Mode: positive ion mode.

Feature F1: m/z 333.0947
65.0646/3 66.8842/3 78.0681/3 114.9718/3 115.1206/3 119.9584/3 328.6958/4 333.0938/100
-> Ion formula C12H22KO8+; adduct and structure open. Another ion of the same compound would help confirm this.

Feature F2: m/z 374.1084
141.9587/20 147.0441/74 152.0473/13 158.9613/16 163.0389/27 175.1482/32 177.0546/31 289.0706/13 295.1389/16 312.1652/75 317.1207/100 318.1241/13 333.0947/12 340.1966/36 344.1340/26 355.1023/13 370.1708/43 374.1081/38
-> Best ion formula, uncertain: C15H20NO10+. A better scan would help confirm this. Some main peaks are unassigned, so the spectrum may be mixed.

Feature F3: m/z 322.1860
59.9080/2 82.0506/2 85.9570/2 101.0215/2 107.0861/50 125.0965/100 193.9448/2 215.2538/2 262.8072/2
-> Best ion formula, uncertain: C14H28NO7+. (p = 0.86).
Peak assignments: 125.0965 C8H13O+; 107.0861 C8H11+

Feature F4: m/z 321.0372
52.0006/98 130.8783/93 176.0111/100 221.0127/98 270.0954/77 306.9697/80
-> Best ion formula, uncertain: C13H14KO7+. Another ion of the same compound would help confirm this. Some main peaks are unassigned, so the spectrum may be mixed.

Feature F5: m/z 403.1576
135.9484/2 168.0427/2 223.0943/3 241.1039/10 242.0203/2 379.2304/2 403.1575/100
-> Best ion formula, uncertain: C16H28NaO10+.

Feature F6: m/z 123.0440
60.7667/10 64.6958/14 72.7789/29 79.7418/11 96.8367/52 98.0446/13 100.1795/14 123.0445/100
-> Ion formula C7H7O2+; adduct and structure open. Possibly formed in the source. Some main peaks are unassigned, so the spectrum may be mixed.

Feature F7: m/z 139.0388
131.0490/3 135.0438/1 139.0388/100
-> Ion formula C7H7O3+; adduct and structure open. A better scan would help confirm this.

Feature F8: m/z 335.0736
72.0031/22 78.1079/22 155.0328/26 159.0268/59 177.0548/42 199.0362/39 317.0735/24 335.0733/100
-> Best ion formula, uncertain: C14H16NaO8+. (p = 0.80).
Peak assignments: 335.0733 C14H16NaO8+ precursor; 199.0362 C10H8NaO3+; 177.0548 C10H9O3+; 159.0268 C4H8NaO5+; 155.0328 C5H8NaO4+

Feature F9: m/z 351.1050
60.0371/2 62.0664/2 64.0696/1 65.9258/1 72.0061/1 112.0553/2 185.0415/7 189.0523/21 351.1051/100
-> Likely formula C15H20O8 ([M+Na]+, ion C15H20NaO8+). (p = 0.83).
Chance of each structure for C15H20O8 [M+Na]+: Paeonoside, COc1ccc(C(C)=O)c(OC2OC(CO)C(O)C(O)C2O)c1: 0.10; Dihydromelilotoside, O=C(O)CCc1ccccc1OC1OC(CO)C(O)C(O)C1O: 0.04; none of these: 0.86
Peak assignments: 351.1051 C15H20NaO8+ precursor; 189.0523 C9H10NaO3+

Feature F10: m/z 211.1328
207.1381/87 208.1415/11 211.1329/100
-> Ion formula C12H19O3+; adduct and structure open. A better scan would help confirm this.

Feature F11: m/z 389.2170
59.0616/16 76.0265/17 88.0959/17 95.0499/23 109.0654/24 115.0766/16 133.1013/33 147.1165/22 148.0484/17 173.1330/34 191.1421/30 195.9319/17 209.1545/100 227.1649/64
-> Likely formula C19H32O8 ([M+H]+, ion C19H33O8+). (p = 0.82).
Chance of each structure for C19H32O8 [M+H]+: Ascleposide E, CC(=O)CCC1C2(C)COC1(C)CC(OC1OC(CO)C(O)C(O)C1O)C2: 0.08; 9,13-Dihydroxy-4-megastigmen-3-one 9-glucoside, CC(CCC1C(CO)=CC(=O)CC1(C)C)OC1OC(CO)C(O)C(O)C1O: 0.07; CC(=O)CCC1=C(C)C(OC2OC(CO)C(O)C(O)C2O)C(O)CC1(C)C: 0.06; none of these: 0.79
Peak assignments: 227.1649 C13H23O3+; 209.1545 C13H21O2+; 173.1330 C13H17+; 147.1165 C11H15+; 133.1013 C10H13+; 115.0766 C6H11O2+; 109.0654 C7H9O+; 95.0499 C6H7O+

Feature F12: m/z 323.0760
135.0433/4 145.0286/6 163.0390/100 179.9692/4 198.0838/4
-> Likely formula C15H14O8 ([M+H]+, ion C15H15O8+). (p = 0.85).
Peak assignments: 163.0390 C9H7O3+; 145.0286 C9H5O2+

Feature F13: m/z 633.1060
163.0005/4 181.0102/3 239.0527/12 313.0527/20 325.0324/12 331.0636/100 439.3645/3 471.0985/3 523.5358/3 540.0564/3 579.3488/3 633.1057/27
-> Tentatively O=C(O)C1OC(Oc2c(-c3ccc(O)c(O)c3)oc3cc(O)cc(O)c3c2=O)C(OC2OCC(O)C(O)C2O)C(O)C1O or a related isomer (C26H26O17, [M+Na]+). (p = 0.51).
Chance of each structure for C26H26O17 [M+Na]+: O=C(O)C1OC(Oc2c(-c3ccc(O)c(O)c3)oc3cc(O)cc(O)c3c2=O)C(OC2OCC(O)(CO)C2O)C(O)C1O: 0.13; O=C(O)C1OC(Oc2c(-c3ccc(O)c(O)c3)oc3cc(O)cc(O)c3c2=O)C(OC2OCC(O)C(O)C2O)C(O)C1O: 0.10; none of these: 0.77
Peak assignments: 633.1057 C26H26NaO17+ precursor; 331.0636 C11H16NaO10+; 325.0324 C15H10NaO7+; 239.0527 C9H12NaO6+; 163.0005 C6H4NaO4+

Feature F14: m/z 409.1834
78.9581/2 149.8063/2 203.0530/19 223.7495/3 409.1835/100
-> Best ion formula, uncertain: C19H30NaO8+. (p = 0.54).
Chance of each structure for C19H30O8 [M+Na]+: Citroside A, CC(=O)C=C=C1C(C)(C)CC(O)CC1(C)OC1OC(CO)C(O)C(O)C1O: 0.33; none of these: 0.67
Peak assignments: 409.1835 C19H30NaO8+ precursor; 203.0530 C6H12NaO6+

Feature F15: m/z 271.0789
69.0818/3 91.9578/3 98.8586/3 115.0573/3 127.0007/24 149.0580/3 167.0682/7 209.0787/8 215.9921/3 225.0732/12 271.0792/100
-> Likely formula C10H16O7 ([M+Na]+, ion C10H16NaO7+). (p = 0.84).
Peak assignments: 271.0792 C10H16NaO7+ precursor; 225.0732 C9H14NaO5+; 209.0787 C9H14NaO4+; 167.0682 C7H12NaO3+; 149.0580 C7H10NaO2+; 127.0007 C3H4NaO4+

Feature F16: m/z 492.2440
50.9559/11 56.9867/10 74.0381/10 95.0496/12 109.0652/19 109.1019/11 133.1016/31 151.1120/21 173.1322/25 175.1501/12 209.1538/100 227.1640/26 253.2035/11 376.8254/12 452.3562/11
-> Likely formula C22H34O11 ([M+NH4]+, ion C22H38NO11+). (p = 0.82).
Peak assignments: 227.1640 C13H23O3+; 209.1538 C13H21O2+; 173.1322 C13H17+; 151.1120 C10H15O+; 133.1016 C10H13+; 109.1019 C8H13+; 109.0652 C7H9O+; 95.0496 C6H7O+

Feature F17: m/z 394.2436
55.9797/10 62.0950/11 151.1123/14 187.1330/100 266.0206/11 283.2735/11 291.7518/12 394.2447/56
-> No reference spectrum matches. Candidate ion formulas, none certain: C18H36NO8+, score 0.44. Fragments with one fitting formula: 151.1123 C10H15O+.

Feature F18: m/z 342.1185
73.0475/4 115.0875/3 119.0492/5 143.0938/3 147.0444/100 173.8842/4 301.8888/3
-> Best ion formula, uncertain: C15H20NO8+. (p = 0.88).
Peak assignments: 147.0444 C9H7O2+; 119.0492 C8H7O+

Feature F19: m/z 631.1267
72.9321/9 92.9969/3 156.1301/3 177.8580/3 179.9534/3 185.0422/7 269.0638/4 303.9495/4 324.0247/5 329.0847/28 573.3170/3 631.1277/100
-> Likely formula C27H28O16 ([M+Na]+, ion C27H28NaO16+). (p = 0.81).
Chance of each structure for C27H28O16 [M+Na]+: CC1OC(OCC2OC(Oc3c(-c4ccc(O)c(O)c4)oc4cc(O)cc(O)c4c3=O)C(O)C(O)C2O)C(=O)C(O)C1O: 0.16; CC1OC(OCC2OC(Oc3c(-c4ccc(O)c(O)c4)oc4cc(O)cc(O)c4c3=O)C(O)C(O)C2O)C(O)C(O)=C1O: 0.05; none of these: 0.79
Peak assignments: 631.1277 C27H28NaO16+ precursor; 329.0847 C12H18NaO9+; 324.0247 C15H9NaO7+•; 269.0638 C10H14NaO7+; 185.0422 C6H10NaO5+

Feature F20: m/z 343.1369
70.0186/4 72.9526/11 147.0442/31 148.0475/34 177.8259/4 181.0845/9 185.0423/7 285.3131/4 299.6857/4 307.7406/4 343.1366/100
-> Ion formula C14H24NaO8+; adduct and structure open. Another ion of the same compound would help confirm this.

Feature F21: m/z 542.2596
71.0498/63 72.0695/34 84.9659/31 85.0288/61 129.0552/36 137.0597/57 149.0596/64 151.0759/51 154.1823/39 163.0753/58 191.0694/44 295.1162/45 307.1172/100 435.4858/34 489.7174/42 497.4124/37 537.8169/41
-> Best ion formula, uncertain: C26H40NO11+.

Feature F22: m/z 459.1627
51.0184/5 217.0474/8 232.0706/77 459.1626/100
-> Best ion formula, uncertain: C22H28NaO9+. (p = 0.72).
Chance of each structure for C22H28O9 [M+Na]+: COc1cc(C(O)C(CO)Oc2c(OC)cc(C=CCO)cc2OC)cc(OC)c1O: 0.16; COc1cc(CC2CO2)cc(OC)c1OC(C)C(O)c1cc(OC)c(OC)c(O)c1O (in silico): 0.03; none of these: 0.81
Peak assignments: 459.1626 C22H28NaO9+ precursor; 232.0706 C11H13NaO4+•; 217.0474 C10H10NaO4+

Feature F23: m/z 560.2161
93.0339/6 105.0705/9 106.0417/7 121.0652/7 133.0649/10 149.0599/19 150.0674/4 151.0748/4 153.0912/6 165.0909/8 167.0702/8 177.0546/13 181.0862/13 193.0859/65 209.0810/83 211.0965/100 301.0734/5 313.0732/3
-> Likely formula C25H34O11S ([M+NH4]+, ion C25H38NO11S+). Another ion of the same compound would help confirm this. (p = 0.71).
Peak assignments: 211.0965 C11H15O4+; 209.0810 C11H13O4+; 193.0859 C11H13O3+; 181.0862 C10H13O3+; 177.0546 C10H9O3+; 167.0702 C9H11O3+; 165.0909 C10H13O2+; 153.0912 C9H13O2+; 149.0599 C9H9O2+; 133.0649 C9H9O+; 121.0652 C8H9O+; 105.0705 C8H9+; 93.0339 C6H5O+

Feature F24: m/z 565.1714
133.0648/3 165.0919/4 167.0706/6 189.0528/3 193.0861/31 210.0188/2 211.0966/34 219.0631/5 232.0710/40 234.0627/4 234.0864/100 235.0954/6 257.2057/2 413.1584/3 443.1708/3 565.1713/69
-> Likely formula C25H34O11S ([M+Na]+, ion C25H34NaO11S+). (p = 0.75).
Peak assignments: 565.1713 C25H34NaO11S+ precursor; 235.0954 C11H16NaO4+; 234.0864 C11H15NaO4+•; 232.0710 C11H13NaO4+•; 219.0631 C10H12NaO4+; 211.0966 C11H15O4+; 193.0861 C11H13O3+; 167.0706 C9H11O3+; 165.0919 C10H13O2+

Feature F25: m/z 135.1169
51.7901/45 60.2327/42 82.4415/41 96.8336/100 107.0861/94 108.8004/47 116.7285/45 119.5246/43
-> Best ion formula, uncertain: C10H15+. Possibly formed in the source. Some main peaks are unassigned, so the spectrum may be mixed.
